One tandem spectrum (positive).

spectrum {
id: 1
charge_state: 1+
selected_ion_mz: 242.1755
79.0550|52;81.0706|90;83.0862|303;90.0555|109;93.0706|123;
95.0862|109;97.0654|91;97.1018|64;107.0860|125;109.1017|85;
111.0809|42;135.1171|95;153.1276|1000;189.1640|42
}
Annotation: Tentatively the lipid FA 10:1 amide of alanine (C13H23NO3, [M+H]+). Confidence 0.52. Eluted at 5.0 min.
Annotated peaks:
79.0550 C6H7+ (C7H17NO3 lost)
81.0706 C6H9+ (C7H15NO3 lost)
83.0862 C6H11+ (C7H13NO3 lost)
90.0555 C3H8NO2+ (C10H16O lost)
93.0706 C7H9+ (C6H15NO3 lost)
95.0862 C7H11+ (C6H13NO3 lost)
97.0654 C6H9O+ (C7H15NO2 lost)
97.1018 C7H13+ (C6H11NO3 lost)
107.0860 C8H11+ (C5H13NO3 lost)
109.1017 C8H13+ (C5H11NO3 lost)
111.0809 C7H11O+ (C6H13NO2 lost)
135.1171 C10H15+ (C3H9NO3 lost)
153.1276 C10H17O+ (C3H7NO2 lost)

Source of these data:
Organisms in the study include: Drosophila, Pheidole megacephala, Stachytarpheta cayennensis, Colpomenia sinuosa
Instrument: Q Exactive
Extract: methanol (100%)
Method: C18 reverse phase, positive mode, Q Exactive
Latitude and longitude as deposited: 21.64 N, 158.06 W
Material: seawater dissolved organic matter
Title: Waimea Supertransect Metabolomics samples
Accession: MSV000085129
